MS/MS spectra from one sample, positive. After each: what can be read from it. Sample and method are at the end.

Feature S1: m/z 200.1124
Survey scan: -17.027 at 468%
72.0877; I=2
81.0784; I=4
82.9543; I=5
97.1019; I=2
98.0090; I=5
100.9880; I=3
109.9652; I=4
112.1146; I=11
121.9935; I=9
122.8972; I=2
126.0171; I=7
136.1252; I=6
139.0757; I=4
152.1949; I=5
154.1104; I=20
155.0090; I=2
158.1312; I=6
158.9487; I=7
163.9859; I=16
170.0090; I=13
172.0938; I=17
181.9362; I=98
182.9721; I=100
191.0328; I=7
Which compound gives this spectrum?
Best ion formula, uncertain: C6H18NO6+. Another ion of the same compound would help confirm this. Much of the strong signal is not assigned to this ion. Observed at 18.2 min. CE 35.

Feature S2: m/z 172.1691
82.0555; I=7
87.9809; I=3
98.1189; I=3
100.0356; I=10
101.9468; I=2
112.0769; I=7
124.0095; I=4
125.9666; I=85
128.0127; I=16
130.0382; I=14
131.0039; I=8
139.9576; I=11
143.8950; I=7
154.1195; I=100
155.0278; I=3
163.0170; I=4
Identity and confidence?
Best ion formula, uncertain: C10H22NO+. This scan alone may not settle the call. Much of the strong signal is not assigned to this ion. Observed at 18.2 min. CE 35.

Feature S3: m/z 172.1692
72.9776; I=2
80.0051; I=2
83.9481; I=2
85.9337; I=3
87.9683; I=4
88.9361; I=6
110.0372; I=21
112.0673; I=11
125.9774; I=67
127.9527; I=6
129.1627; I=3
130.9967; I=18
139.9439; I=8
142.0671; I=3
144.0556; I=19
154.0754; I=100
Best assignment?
Best ion formula, uncertain: C10H22NO+. This scan alone may not settle the call. Much of the strong signal is not assigned to this ion. The spectrum may be mixed. Observed at 18.2 min. CE 35.

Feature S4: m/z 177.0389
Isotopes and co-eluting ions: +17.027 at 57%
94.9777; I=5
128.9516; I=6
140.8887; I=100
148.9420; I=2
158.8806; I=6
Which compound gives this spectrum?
Composition C6H9O6+; not identified further. This scan alone may not settle the call. Much of the strong signal is not assigned to this ion. Observed at 18.3 min. CE 35.

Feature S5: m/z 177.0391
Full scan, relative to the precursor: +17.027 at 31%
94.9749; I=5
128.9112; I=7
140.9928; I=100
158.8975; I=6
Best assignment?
Composition C6H9O6+; not identified further. This scan alone may not settle the call. Much of the strong signal is not assigned to this ion. Observed at 18.4 min. CE 35.

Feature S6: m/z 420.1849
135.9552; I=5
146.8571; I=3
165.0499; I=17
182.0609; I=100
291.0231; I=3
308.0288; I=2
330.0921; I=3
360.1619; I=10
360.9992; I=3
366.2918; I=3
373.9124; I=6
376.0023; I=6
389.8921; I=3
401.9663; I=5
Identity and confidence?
Not annotated. Observed at 18.4 min. CE 35.

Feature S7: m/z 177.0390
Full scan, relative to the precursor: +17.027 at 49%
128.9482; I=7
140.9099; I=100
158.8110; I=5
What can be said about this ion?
Composition C6H9O6+; not identified further. This scan alone may not settle the call. Much of the strong signal is not assigned to this ion. Observed at 18.4 min. CE 35.

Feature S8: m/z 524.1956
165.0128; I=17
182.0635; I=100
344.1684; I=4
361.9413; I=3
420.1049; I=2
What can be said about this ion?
Ranked ion formulas (unconfirmed): C29H29F3N3OS+ (score 0.36, explains 88%). Observed at 18.4 min. CE 35.

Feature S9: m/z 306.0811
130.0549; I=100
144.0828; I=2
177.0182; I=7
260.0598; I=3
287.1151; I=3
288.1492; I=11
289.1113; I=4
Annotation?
Ranked ion formulas (unconfirmed): C17H18Cl2N+ (score 0.12, explains 33%). Observed at 18.6 min. CE 35.

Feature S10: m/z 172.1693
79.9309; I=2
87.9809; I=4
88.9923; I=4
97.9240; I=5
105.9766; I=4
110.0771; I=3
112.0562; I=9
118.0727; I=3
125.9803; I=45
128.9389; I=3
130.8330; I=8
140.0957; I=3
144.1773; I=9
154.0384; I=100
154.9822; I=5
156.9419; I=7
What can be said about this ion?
Best ion formula, uncertain: C10H22NO+. This scan alone may not settle the call. Much of the strong signal is not assigned to this ion. Observed at 18.6 min. CE 35.

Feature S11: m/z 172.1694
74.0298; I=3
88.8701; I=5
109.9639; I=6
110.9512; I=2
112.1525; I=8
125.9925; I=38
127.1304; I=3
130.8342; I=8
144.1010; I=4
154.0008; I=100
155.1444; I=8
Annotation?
Best ion formula, uncertain: C10H22NO+. Much of the strong signal is not assigned to this ion. The spectrum may be mixed. Observed at 18.6 min. CE 35.

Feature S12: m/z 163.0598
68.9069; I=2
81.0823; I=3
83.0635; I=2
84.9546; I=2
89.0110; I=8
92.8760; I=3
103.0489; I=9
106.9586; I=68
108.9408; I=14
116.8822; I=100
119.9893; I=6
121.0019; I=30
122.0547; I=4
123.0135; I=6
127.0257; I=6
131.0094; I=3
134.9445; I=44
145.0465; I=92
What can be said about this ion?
Best ion formula, uncertain: C6H11O5+. Much of the strong signal is not assigned to this ion. The spectrum may be mixed. Observed at 18.7 min. CE 35.

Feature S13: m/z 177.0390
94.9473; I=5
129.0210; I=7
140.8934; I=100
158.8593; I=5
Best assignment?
Composition C6H9O6+; not identified further. This scan alone may not settle the call. Much of the strong signal is not assigned to this ion. The spectrum may be mixed. Observed at 18.8 min. CE 35.

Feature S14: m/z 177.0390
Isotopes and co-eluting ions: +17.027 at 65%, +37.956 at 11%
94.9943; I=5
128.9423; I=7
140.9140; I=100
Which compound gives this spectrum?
Composition C6H9O6+; not identified further. This scan alone may not settle the call. Much of the strong signal is not assigned to this ion. Observed at 18.8 min. CE 35.

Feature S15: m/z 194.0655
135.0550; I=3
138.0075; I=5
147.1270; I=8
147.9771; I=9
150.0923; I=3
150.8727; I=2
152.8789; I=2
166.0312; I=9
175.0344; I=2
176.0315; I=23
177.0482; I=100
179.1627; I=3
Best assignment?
Composition C6H12NO6+; not identified further. Another ion of the same compound would help confirm this. Much of the strong signal is not assigned to this ion. The spectrum may be mixed. Observed at 18.8 min. CE 35.

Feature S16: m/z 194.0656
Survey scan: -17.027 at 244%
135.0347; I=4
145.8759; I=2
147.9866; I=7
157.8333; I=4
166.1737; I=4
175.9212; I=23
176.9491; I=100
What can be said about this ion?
Composition C6H12NO6+; not identified further. Another ion of the same compound would help confirm this. Much of the strong signal is not assigned to this ion. Observed at 18.9 min. CE 35.

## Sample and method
Listed for the study as a whole: Petroselinum crispum, blank sample
Instrument: LTQ-FT (Thermo Fisher Scientific)
Run details: tissue: shoot; cultivar: Paramount; treatment: greenhouse grown; organism: Petroselinum crispum
Study: LC-MS analysis of parsley
